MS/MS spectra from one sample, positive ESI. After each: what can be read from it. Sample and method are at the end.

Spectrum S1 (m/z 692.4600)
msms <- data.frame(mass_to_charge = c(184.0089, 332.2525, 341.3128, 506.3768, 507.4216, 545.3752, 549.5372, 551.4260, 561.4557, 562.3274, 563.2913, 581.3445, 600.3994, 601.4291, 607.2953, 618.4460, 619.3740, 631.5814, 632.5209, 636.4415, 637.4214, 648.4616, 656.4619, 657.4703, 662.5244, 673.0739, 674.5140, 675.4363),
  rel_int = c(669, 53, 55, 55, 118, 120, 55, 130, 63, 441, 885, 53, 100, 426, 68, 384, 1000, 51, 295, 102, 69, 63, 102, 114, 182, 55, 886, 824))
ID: Best ion formula, uncertain: C41H62N3O6+. A better scan would help confirm this. Retention time: 1187 s.

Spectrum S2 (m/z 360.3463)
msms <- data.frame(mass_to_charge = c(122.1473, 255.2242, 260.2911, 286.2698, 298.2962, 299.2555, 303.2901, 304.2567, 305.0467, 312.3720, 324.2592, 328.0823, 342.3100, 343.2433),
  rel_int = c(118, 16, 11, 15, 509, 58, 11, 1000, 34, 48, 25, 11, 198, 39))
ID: Best ion formula, uncertain: C21H46NO3+. A better scan would help confirm this. Some main peaks are unassigned, so the spectrum may be mixed. Retention time: 1169 s.

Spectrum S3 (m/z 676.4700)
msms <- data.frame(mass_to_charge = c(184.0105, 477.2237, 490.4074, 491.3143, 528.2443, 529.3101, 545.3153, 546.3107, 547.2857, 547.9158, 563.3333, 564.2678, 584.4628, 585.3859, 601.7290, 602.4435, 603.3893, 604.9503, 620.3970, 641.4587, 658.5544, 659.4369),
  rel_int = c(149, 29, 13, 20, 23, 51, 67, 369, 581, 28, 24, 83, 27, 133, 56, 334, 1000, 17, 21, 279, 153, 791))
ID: Best ion formula, uncertain: C39H64NO8+. What was isolated is the M+2 isotope of that ion. Retention time: 1159 s.

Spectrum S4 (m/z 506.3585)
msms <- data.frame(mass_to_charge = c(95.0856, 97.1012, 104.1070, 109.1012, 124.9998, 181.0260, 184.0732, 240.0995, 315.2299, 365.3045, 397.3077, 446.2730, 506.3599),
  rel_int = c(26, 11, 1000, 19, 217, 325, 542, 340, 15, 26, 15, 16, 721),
  assignment = c(NA, NA, "C5H14NO+", NA, "C2H6O4P+", "C5H10O5P+", "C5H15NO4P+", "C8H19NO5P+", NA, NA, NA, NA, "C26H53NO6P+ (precursor)"))
ID: C26H53NO6P+; most likely C26H52NO6P as [M+H]+. No structure assigned. Class: Glycerophospholipids. Retention time: 1178 s.

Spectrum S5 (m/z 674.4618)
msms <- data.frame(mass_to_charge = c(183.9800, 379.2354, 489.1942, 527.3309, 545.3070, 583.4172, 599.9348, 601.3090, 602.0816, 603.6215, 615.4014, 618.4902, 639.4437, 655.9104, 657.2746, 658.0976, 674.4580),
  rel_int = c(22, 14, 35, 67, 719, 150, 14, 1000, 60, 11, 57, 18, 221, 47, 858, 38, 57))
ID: Best ion formula, uncertain: C39H64NO8+. A better scan would help confirm this. Some main peaks are unassigned, so the spectrum may be mixed. Retention time: 1153 s.

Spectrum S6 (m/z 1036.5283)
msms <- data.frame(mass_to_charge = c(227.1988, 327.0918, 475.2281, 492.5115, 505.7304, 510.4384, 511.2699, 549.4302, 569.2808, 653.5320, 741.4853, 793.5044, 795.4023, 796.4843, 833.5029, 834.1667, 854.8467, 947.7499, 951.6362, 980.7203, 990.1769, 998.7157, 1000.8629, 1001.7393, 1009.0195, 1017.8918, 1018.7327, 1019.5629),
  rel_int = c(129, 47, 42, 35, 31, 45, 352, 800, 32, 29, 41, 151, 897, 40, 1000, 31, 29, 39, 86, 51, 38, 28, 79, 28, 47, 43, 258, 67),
  assignment = c(NA, "C11H19O11+", "C33H31O3+", NA, NA, NA, "C30H39O7+", NA, NA, NA, NA, NA, "C37H63O18+", NA, "C46H73O13+", NA, NA, NA, NA, NA, NA, NA, NA, NA, NA, NA, NA, NA))
ID: Best ion formula, uncertain: C49H82NO22+. Retention time: 1182 s.

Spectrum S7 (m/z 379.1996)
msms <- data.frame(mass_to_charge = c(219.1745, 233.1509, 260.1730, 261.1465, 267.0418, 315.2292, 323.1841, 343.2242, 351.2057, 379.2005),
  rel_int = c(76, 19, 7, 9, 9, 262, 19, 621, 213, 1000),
  assignment = c("C15H23O+", NA, NA, NA, NA, "C19H32NaO2+ (loss of CHClO)", NA, "C20H32NaO3+ (loss of HCl)", "C19H33ClNaO2+ (loss of CO)", "C20H33ClNaO3+ (precursor)"))
ID: Best ion formula, uncertain: C20H33ClNaO3+. Retention time: 1138 s.

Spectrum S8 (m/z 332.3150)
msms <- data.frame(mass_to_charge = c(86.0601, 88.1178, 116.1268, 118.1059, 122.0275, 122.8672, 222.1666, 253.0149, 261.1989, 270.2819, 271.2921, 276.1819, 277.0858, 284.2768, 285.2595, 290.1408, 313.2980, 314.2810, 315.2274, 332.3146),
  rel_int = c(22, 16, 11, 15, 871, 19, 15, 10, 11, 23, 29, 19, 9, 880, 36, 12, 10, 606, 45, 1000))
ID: Best ion formula, uncertain: C19H42NO3+. A better scan would help confirm this. Some main peaks are unassigned, so the spectrum may be mixed. Retention time: 1168 s.

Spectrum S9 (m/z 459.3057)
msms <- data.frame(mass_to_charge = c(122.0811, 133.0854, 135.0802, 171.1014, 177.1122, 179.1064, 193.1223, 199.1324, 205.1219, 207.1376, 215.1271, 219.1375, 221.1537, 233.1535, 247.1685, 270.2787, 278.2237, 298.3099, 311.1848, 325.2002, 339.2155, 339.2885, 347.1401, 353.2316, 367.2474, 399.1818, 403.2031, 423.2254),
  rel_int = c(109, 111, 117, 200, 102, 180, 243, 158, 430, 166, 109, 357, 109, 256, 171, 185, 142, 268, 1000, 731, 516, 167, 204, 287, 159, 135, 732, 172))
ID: Small ions: 122.0811 C4H12NO3+. Retention time: 1156 s.

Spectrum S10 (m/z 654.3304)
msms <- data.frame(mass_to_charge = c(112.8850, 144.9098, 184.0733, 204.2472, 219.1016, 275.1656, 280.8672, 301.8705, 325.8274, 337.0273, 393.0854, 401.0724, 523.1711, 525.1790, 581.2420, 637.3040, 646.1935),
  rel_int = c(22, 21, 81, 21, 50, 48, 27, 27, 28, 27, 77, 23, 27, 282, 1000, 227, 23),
  assignment = c(NA, NA, "C5H15NO4P+", NA, "C13H15O3+", NA, NA, NA, NA, NA, "C15H23O8P2+", NA, NA, "C25H35O8P2+", "C29H43O8P2+ (loss of C4H11N)", "C33H51O8P2+ (loss of NH3)", NA))
ID: Best ion formula, uncertain: C33H54NO8P2+. Retention time: 1158 s.
Possible structures for C33H50O8P2 [M+NH4]+ (probability): 0.33 CC(C)(C)c1ccc(OP2(=O)OCC3(CO2)COP(=O)(Oc2ccc(C(C)(C)C)cc2C(C)(C)C)OC3)c(C(C)(C)C)c1; 0.67 not listed

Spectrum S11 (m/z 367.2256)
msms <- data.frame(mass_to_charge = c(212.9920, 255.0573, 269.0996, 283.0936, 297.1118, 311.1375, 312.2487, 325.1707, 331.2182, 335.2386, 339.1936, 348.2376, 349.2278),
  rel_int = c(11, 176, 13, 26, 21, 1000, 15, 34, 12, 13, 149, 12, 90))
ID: Best ion formula, uncertain: C24H31O3+. Another ion of the same compound would help confirm this. Some main peaks are unassigned, so the spectrum may be mixed. Retention time: 1193 s.

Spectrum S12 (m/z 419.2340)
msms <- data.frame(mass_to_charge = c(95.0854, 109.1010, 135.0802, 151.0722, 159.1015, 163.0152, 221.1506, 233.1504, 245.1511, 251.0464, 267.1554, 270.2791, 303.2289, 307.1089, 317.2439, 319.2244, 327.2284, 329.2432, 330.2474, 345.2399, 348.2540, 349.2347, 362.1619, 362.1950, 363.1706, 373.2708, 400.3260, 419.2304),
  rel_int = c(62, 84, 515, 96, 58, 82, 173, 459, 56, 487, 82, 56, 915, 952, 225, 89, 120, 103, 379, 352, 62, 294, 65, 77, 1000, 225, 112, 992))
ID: Mass differences fit C4H8 to 363.1706. Small ions: 159.1015 C8H15O3+, 109.1010 C8H13+, 95.0854 C7H11+. Retention time: 1149 s.

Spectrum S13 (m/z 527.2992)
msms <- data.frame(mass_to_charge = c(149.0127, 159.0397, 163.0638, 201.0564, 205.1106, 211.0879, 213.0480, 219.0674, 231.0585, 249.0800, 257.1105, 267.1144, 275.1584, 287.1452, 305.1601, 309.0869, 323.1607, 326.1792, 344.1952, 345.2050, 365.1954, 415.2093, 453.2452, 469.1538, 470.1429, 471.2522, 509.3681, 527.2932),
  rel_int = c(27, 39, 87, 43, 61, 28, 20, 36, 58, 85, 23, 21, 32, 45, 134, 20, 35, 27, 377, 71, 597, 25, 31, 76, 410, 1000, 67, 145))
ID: Best ion formula, uncertain: C31H43O7+. A better scan would help confirm this. Retention time: 1160 s.

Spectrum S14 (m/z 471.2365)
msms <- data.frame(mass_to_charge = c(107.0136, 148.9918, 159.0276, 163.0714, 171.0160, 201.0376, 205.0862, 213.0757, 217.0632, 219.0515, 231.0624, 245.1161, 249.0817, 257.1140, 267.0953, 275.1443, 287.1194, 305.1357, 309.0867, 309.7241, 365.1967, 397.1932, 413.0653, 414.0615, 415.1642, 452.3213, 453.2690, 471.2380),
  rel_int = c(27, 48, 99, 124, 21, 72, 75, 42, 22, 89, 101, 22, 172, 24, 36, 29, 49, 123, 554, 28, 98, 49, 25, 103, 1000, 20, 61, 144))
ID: Composition C27H35O7+; not identified further. A better scan would help confirm this. Some main peaks are unassigned, so the spectrum may be mixed. Retention time: 1161 s.

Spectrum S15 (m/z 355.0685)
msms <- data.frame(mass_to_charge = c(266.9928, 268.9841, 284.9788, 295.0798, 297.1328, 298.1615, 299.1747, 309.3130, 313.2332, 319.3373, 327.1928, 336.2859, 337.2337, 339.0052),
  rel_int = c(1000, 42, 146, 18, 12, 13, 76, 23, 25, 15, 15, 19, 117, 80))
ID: Reads as siloxane background ion. A better scan would help confirm this. Retention time: 1178 s.

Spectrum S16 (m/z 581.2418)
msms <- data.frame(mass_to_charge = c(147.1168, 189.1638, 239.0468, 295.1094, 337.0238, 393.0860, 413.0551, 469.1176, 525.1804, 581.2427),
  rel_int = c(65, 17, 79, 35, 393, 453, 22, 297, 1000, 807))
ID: Mass differences fit C4H8 to 525.1804. Small ions: 147.1168 C11H15+. Retention time: 1163 s.

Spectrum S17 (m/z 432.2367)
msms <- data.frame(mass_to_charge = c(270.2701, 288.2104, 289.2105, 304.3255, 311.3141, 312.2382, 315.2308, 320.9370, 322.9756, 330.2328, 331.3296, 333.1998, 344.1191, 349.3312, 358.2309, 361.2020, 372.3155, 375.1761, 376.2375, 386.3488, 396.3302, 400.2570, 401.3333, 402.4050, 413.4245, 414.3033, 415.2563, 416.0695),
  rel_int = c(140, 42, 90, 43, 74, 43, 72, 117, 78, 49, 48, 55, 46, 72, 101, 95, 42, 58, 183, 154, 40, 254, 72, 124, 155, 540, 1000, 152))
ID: Best ion formula, uncertain: C24H34NO6+. A better scan would help confirm this. Some main peaks are unassigned, so the spectrum may be mixed. Retention time: 1155 s.

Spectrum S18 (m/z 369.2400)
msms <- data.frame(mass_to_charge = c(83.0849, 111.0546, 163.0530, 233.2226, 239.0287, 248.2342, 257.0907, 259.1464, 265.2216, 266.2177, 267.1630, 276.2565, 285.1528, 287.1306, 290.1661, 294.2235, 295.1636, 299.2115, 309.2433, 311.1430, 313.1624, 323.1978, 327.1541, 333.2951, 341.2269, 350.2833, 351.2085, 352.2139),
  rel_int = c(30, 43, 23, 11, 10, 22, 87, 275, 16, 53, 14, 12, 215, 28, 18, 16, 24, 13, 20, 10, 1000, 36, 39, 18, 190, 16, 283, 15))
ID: Composition C24H33O3+; not identified further. A better scan would help confirm this. Some main peaks are unassigned, so the spectrum may be mixed. Retention time: 1135 s.

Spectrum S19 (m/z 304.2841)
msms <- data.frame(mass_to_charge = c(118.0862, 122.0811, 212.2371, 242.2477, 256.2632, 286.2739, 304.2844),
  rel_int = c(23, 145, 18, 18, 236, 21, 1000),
  assignment = c("C5H12NO2+", "C4H12NO3+", "C14H30N+ (loss of C3H8O3)", "C15H32NO+ (loss of C2H6O2)", "C16H34NO+ (loss of CH4O2)", "C17H36NO2+ (loss of H2O)", "C17H38NO3+ (precursor)"))
ID: [M+H]+ of C17H37NO3; a weak lead is N,N-bis(2-hydroxyethyl)tridecan-1-amine oxide, CCCCCCCCCCCCC[N+]([O-])(CCO)CCO or something close to it. Retention time: 1134 s.
Possible structures for C17H37NO3 [M+H]+ (probability): 0.39 N,N-bis(2-hydroxyethyl)tridecan-1-amine oxide, CCCCCCCCCCCCC[N+]([O-])(CCO)CCO; 0.61 not listed

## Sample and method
Organism or sample type: Homo sapiens
MS platform: LTQ Orbitrap Velos
Preparation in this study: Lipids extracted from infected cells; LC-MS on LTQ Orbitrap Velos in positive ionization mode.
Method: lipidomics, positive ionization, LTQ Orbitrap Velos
Dose: MOI 5
Material: cells
Time: 0 h post-infection
Strain: 2B4
Treatment: icSARS-CoV delta ORF6 mutant infection
Project: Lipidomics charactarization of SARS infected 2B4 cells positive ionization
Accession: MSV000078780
